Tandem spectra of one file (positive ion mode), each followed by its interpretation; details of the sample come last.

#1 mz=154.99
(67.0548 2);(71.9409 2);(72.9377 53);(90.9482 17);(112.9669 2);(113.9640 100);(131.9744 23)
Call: Reads as inorganic or metal-containing ion. (p = 0.80). Retention time: 316 s.

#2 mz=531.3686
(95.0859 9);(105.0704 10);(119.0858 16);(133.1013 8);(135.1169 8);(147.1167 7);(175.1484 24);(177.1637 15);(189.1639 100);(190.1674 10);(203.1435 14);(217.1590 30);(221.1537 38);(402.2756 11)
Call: Low-mass fragments fit 147.1167 C11H15+, 135.1169 C10H15+, 133.1013 C10H13+, 119.0858 C9H11+, 105.0704 C8H9+, 95.0859 C7H11+. Formula: undetermined. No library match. Retention time: 320 s.

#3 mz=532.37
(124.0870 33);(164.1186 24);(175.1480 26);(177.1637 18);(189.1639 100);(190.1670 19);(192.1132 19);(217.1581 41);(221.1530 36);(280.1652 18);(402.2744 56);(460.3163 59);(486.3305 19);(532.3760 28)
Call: Best ion formula, uncertain: C32H51O6+. The selected precursor is its M+1 isotope peak. Retention time: 321 s.

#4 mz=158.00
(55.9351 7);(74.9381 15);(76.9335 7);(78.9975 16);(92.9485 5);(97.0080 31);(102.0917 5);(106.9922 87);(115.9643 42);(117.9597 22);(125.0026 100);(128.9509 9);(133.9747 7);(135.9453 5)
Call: Reads as inorganic or metal-containing ion. This scan alone may not settle the call. (p = 0.78). Retention time: 321 s.

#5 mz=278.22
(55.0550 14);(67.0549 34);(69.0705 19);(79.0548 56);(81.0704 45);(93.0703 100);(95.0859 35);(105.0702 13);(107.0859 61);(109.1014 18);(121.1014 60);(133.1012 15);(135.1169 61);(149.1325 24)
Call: A weak lead: FA 18:3;O, C18H30O3, [M+H-H2O]+. The selected precursor is its M+1 isotope peak. (p = 0.62). Retention time: 323 s.

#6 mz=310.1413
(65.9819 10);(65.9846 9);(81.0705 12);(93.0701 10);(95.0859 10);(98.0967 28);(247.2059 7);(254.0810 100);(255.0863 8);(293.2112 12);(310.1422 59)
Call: Low-mass fragments fit 98.0967 C6H12N+, 95.0859 C7H11+, 93.0701 C7H9+, 81.0705 C6H9+. Formula: undetermined. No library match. Retention time: 320 s.

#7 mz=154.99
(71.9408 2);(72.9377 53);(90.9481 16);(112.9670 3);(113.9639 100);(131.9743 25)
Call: Reads as inorganic or metal-containing ion. (p = 0.80). Retention time: 320 s.

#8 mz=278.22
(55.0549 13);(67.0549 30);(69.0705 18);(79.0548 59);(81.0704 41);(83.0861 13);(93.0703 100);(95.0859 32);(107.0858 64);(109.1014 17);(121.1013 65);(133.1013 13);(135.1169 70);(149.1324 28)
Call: Best ion formula, uncertain: C18H29O2+. The selected precursor is its M+1 isotope peak. (p = 0.77). Retention time: 320 s.

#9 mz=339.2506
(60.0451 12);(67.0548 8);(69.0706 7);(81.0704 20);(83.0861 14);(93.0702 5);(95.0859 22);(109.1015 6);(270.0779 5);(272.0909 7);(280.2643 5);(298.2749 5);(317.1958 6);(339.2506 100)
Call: Low-mass fragments fit 109.1015 C8H13+, 95.0859 C7H11+, 93.0702 C7H9+, 83.0861 C6H11+, 81.0704 C6H9+, 69.0706 C5H9+, 67.0548 C5H7+, 60.0451 C2H6NO+. Formula: undetermined. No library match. Retention time: 322 s.

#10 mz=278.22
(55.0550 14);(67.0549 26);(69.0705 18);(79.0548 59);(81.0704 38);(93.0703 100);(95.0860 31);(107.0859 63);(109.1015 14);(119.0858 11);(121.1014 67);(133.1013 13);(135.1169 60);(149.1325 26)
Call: Best ion formula, uncertain: C18H29O2+. Likely class: Fatty Acyls. The selected precursor is its M+1 isotope peak. (p = 0.89). Retention time: 316 s.

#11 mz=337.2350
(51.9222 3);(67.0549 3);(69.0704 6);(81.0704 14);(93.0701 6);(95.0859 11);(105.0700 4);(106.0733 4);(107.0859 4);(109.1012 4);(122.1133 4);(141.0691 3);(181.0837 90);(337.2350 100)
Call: Low-mass fragments fit 95.0859 C7H11+, 93.0701 C7H9+, 81.0704 C6H9+, 69.0704 C5H9+. Formula: undetermined. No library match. Retention time: 325 s.

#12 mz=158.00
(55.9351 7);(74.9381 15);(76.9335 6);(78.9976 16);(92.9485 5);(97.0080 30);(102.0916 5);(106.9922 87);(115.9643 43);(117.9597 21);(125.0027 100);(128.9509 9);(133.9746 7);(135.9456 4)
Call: Reads as inorganic or metal-containing ion. This scan alone may not settle the call. (p = 0.78). Retention time: 324 s.

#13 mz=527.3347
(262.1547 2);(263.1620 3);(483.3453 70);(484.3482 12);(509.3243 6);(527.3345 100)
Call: Formula: undetermined. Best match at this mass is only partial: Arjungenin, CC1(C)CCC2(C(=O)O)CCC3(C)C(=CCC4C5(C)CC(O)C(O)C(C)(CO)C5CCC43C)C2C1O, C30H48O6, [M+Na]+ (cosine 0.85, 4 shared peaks). Retention time: 322 s.

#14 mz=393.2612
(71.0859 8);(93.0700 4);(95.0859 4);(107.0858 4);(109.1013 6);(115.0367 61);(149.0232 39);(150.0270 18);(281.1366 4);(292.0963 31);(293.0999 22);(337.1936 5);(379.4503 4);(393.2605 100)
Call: Low-mass fragments fit 109.1013 C8H13+, 107.0858 C8H11+, 95.0859 C7H11+, 93.0700 C7H9+, 71.0859 C5H11+. Formula: undetermined. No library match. Retention time: 322 s.

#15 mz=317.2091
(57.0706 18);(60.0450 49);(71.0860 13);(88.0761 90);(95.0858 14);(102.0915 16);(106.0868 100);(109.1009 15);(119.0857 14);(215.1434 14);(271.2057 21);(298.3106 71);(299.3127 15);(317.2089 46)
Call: Low-mass fragments fit 119.0857 C9H11+, 109.1009 C8H13+, 106.0868 C4H12NO2+, 102.0915 C5H12NO+, 95.0858 C7H11+, 88.0761 C4H10NO+, 71.0860 C5H11+, 60.0450 C2H6NO+, 57.0706 C4H9+. Formula: undetermined. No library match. Retention time: 321 s.

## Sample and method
Organism or sample type: Euphorbiaceae
Mass spectrometer: Q-Exactive Plus
Preparation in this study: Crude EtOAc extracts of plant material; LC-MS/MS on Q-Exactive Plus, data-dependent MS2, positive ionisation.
Extract: ethyl acetate
Method: Q-Exactive Plus, ddMS2, positive mode
Material: plant crude extract
Setting: New Caledonia
Title: New Caledonian Euphorbiaceae part2
Accession: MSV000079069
